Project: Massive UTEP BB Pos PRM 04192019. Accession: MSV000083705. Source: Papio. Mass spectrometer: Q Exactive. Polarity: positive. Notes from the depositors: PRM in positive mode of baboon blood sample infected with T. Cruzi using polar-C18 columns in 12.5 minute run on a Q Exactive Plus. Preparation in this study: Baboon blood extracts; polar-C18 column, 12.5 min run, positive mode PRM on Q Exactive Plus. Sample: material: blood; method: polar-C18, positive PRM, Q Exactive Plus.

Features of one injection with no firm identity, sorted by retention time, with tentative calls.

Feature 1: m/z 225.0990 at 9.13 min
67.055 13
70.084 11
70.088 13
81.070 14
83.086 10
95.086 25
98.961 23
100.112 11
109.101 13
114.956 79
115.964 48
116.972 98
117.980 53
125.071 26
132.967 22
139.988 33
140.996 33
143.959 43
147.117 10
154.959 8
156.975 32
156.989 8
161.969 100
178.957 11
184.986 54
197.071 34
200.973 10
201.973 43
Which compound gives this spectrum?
Reads as inorganic or metal-containing ion. This scan alone may not settle the call.

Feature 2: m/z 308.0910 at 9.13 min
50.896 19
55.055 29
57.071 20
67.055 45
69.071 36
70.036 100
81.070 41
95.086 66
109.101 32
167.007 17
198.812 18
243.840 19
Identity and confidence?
Best ion formula, uncertain: C18H14NO4+. This scan alone may not settle the call.

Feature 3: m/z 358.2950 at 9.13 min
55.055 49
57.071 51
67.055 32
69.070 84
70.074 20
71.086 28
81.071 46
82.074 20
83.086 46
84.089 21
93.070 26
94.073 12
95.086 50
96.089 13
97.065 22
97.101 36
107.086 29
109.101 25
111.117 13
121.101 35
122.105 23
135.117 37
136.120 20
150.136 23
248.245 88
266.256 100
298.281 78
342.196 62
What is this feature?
The ion is C20H40NO4+. This scan alone may not settle the call.
Peaks:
  m/z 55.055 C4H7+
  m/z 57.071 C4H9+
  m/z 67.055 C5H7+
  m/z 69.070 C5H9+
  m/z 71.086 C5H11+
  m/z 81.071 C6H9+
  m/z 83.086 C6H11+
  m/z 93.070 C7H9+
  m/z 95.086 C7H11+
  m/z 97.065 C6H9O+
  m/z 97.101 C7H13+
  m/z 107.086 C8H11+
  m/z 109.101 C8H13+
  m/z 111.117 C8H15+
  m/z 121.101 C9H13+
  m/z 135.117 C10H15+

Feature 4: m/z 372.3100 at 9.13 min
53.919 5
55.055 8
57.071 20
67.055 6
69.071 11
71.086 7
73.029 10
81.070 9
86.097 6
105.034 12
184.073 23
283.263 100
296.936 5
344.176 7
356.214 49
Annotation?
Best ion formula, uncertain: C21H42NO4+. This scan alone may not settle the call.
Peaks:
  m/z 55.055 C4H7+
  m/z 57.071 C4H9+
  m/z 67.055 C5H7+
  m/z 69.071 C5H9+
  m/z 71.086 C5H11+
  m/z 73.029 C3H5O2+
  m/z 81.070 C6H9+
  m/z 86.097 C5H12N+
  m/z 105.034 C7H5O+
  m/z 283.263 C18H35O2+ (C3H7NO2 lost)

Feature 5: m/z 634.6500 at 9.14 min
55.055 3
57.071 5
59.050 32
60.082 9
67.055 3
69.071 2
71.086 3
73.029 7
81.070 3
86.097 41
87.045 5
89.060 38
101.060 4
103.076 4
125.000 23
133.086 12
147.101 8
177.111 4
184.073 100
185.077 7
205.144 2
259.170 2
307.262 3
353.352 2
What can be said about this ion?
Low-mass fragments fit 89.060 C4H9O2+, 86.097 C5H12N+, 73.029 C3H5O2+, 60.082 C3H10N+, 59.050 C3H7O+.

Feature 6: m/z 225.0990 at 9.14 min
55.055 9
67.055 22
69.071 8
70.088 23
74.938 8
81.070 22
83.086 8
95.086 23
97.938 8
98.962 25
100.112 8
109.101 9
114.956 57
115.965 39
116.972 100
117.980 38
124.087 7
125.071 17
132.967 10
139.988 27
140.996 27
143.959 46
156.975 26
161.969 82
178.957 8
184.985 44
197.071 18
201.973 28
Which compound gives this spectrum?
Reads as inorganic or metal-containing ion. This scan alone may not settle the call.

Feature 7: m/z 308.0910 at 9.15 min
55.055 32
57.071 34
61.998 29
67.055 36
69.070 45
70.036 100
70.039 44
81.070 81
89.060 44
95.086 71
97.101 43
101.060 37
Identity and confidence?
Best ion formula, uncertain: C18H14NO4+. This scan alone may not settle the call.

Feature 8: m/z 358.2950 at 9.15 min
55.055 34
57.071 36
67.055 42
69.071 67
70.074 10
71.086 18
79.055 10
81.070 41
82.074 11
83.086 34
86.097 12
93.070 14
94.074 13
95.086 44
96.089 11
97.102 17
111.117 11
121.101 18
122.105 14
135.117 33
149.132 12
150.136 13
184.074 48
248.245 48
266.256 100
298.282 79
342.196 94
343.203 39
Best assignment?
Low-mass fragments fit 121.101 C9H13+, 111.117 C8H15+, 97.102 C7H13+, 95.086 C7H11+, 93.070 C7H9+, 86.097 C5H12N+, 83.086 C6H11+, 81.070 C6H9+, 79.055 C6H7+, 71.086 C5H11+, 69.071 C5H9+, 67.055 C5H7+, 57.071 C4H9+, 55.055 C4H7+.

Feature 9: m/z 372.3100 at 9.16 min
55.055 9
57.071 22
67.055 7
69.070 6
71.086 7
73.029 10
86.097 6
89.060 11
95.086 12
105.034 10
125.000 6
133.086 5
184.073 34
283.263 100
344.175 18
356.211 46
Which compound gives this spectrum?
Low-mass fragments fit 95.086 C7H11+, 89.060 C4H9O2+, 86.097 C5H12N+, 73.029 C3H5O2+, 71.086 C5H11+, 69.070 C5H9+, 67.055 C5H7+, 57.071 C4H9+, 55.055 C4H7+.

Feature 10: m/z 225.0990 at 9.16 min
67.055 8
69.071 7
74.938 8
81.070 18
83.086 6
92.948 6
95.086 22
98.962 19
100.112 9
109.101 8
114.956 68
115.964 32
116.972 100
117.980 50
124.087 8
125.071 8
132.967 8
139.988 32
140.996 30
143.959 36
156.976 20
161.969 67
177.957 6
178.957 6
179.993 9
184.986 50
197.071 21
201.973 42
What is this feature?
Reads as inorganic or metal-containing ion. This scan alone may not settle the call.

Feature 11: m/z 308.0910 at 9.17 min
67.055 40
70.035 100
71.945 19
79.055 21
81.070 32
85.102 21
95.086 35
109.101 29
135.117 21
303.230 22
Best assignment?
Best ion formula, uncertain: C18H14NO4+. This scan alone may not settle the call.

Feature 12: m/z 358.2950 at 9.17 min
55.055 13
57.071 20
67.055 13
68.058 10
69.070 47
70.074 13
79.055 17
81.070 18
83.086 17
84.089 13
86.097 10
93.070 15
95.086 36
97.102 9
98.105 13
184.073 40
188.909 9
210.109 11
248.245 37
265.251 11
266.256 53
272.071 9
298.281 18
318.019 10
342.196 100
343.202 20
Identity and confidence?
Low-mass fragments fit 97.102 C7H13+, 95.086 C7H11+, 93.070 C7H9+, 86.097 C5H12N+, 83.086 C6H11+, 81.070 C6H9+, 79.055 C6H7+, 69.070 C5H9+, 67.055 C5H7+, 57.071 C4H9+, 55.055 C4H7+.

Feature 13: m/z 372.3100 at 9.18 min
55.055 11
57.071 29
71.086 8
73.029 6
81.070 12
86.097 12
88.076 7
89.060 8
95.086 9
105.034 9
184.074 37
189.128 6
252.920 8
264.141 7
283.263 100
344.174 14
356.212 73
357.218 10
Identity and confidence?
Low-mass fragments fit 95.086 C7H11+, 89.060 C4H9O2+, 88.076 C4H10NO+, 86.097 C5H12N+, 81.070 C6H9+, 73.029 C3H5O2+, 71.086 C5H11+, 57.071 C4H9+, 55.055 C4H7+.

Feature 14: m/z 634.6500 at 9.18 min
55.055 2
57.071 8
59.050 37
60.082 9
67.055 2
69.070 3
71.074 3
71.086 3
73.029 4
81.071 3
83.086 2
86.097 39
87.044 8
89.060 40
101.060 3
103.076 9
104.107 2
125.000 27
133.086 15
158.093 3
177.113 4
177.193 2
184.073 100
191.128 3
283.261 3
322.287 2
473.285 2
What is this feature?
Low-mass fragments fit 89.060 C4H9O2+, 87.044 C4H7O2+, 86.097 C5H12N+, 60.082 C3H10N+, 59.050 C3H7O+, 57.071 C4H9+.

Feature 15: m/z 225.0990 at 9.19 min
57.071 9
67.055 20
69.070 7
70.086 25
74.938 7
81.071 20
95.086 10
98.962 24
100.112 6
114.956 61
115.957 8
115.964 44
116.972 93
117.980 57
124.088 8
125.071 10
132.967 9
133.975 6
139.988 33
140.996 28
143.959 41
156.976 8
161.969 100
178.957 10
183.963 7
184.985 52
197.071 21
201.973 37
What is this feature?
Reads as inorganic or metal-containing ion. This scan alone may not settle the call.

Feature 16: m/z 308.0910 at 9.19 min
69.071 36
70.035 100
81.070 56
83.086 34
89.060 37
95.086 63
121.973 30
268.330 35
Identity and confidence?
Best ion formula, uncertain: C18H14NO4+. This scan alone may not settle the call.

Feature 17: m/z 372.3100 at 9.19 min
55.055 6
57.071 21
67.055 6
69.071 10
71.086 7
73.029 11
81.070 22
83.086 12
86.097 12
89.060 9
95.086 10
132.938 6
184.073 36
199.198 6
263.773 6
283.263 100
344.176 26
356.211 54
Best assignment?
Low-mass fragments fit 95.086 C7H11+, 89.060 C4H9O2+, 86.097 C5H12N+, 83.086 C6H11+, 81.070 C6H9+, 73.029 C3H5O2+, 71.086 C5H11+, 69.071 C5H9+, 67.055 C5H7+, 57.071 C4H9+, 55.055 C4H7+.

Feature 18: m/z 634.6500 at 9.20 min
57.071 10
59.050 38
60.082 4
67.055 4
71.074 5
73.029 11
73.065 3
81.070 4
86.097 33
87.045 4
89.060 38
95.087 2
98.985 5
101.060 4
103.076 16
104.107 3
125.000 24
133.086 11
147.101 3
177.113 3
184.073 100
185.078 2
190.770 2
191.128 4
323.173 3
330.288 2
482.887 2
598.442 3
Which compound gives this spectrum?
Low-mass fragments fit 89.060 C4H9O2+, 86.097 C5H12N+, 73.029 C3H5O2+, 59.050 C3H7O+, 57.071 C4H9+.

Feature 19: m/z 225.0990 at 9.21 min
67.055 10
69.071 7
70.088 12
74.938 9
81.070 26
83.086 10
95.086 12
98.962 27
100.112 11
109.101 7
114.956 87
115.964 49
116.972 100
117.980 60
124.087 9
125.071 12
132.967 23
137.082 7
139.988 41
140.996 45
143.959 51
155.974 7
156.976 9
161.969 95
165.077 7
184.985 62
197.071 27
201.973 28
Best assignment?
Reads as inorganic or metal-containing ion. This scan alone may not settle the call.
